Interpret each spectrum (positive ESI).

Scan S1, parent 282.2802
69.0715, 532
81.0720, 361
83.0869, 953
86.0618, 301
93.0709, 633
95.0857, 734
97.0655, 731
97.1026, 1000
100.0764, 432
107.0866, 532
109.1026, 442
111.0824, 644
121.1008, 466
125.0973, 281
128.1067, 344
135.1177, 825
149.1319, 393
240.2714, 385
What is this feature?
Tentatively the lipid FA 18:1 amide (C18H35NO, [M+H]+). RT 481 s.
Fragment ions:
  m/z 240.2714 C16H34N+ (loss of C2H2O)
  m/z 135.1177 C10H15+ (loss of C8H21NO)
  m/z 125.0973 C8H13O+ (loss of C10H23N)
  m/z 109.1026 C8H13+ (loss of C10H23NO)
  m/z 107.0866 C8H11+ (loss of C10H25NO)
  m/z 100.0764 C5H10NO+ (loss of C13H26)
  m/z 97.1026 C7H13+ (loss of C11H23NO)
  m/z 97.0655 C6H9O+ (loss of C12H27N)
  m/z 95.0857 C7H11+ (loss of C11H25NO)
  m/z 93.0709 C7H9+ (loss of C11H27NO)
  m/z 83.0869 C6H11+ (loss of C12H25NO)

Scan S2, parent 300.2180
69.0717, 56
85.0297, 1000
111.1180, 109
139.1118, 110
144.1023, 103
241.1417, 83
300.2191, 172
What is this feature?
The ion is C16H30NO4+. Likely class: Fatty Acyls. RT 242 s.
Fragment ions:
  m/z 300.2191 C16H30NO4+ precursor
  m/z 144.1023 C7H14NO2+ (loss of C9H16O2)
  m/z 139.1118 C9H15O+ (loss of C7H15NO3)
  m/z 111.1180 C8H15+ (loss of C8H15NO4)
  m/z 85.0297 C4H5O2+

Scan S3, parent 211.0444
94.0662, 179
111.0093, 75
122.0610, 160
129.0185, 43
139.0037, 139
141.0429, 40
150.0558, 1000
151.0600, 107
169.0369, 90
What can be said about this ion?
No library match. No formula scored well. Small ions: 111.0093 C5H3O3+. RT 19 s.

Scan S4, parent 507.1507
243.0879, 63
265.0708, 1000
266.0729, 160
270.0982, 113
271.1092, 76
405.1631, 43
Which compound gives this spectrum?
Best ion formula, uncertain: C24H20N8NaO4+. RT 212 s.
Fragment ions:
  m/z 271.1092 C15H15N2O3+

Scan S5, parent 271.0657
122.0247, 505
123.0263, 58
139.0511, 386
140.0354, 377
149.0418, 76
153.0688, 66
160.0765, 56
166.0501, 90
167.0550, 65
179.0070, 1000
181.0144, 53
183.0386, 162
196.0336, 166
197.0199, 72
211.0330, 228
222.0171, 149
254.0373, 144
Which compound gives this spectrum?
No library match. No formula scored well. Precursor loses C2H5NO2 to 196.0336. RT 24 s.

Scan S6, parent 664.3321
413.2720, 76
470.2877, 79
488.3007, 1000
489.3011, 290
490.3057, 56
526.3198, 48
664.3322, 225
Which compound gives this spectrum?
[M+Na]+ of C32H51NO12; a weak lead is CC(CCC(=O)NCC(=O)O)C1CCC2C3C(O)CC4CC(OC5OC(C(=O)O)C(O)C(O)C5O)CCC4(C)C3CC(O)C12C or something close to it. Likely class: Steroids and steroid derivatives. RT 231 s.
Structure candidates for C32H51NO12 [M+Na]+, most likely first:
  CC(CCC(=O)NCC(=O)O)C1CCC2C3C(O)CC4CC(OC5OC(C(=O)O)C(O)C(O)C5O)CCC4(C)C3CC(O)C12C 0.14
  something else 0.86
Fragment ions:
  m/z 664.3322 C32H51NNaO12+ precursor
  m/z 488.3007 C26H43NNaO6+ (loss of C6H8O6)
  m/z 413.2720 C26H37O4+

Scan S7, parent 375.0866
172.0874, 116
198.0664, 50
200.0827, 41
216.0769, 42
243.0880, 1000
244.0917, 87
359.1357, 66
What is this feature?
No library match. Tentative formulas, best first: C17H16ClN4O4+ (91% of fragment height). RT 168 s.

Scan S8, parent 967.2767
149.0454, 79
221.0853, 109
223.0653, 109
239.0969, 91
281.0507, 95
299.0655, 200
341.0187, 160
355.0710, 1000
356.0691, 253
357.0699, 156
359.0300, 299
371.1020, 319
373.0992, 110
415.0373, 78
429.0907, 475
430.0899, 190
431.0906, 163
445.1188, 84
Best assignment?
Likely siloxane background ion. RT 663 s.

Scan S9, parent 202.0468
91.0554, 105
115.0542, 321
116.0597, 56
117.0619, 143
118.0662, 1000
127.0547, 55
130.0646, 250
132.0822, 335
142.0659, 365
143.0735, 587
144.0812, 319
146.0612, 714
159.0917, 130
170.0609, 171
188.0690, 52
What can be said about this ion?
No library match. No formula scored well. Small ions: 127.0547 C10H7+, 118.0662 C8H8N+, 91.0554 C7H7+. RT 63 s.

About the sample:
Sample origin: Homo sapiens
Instrument: maXis
Preparation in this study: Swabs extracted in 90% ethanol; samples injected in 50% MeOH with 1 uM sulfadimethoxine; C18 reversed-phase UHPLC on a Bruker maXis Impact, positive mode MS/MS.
Run details: treatment: before probiotic supplement; method: C18 RP-UHPLC, positive, Bruker maXis Impact; clinical group: pregnant; material: urine
Title: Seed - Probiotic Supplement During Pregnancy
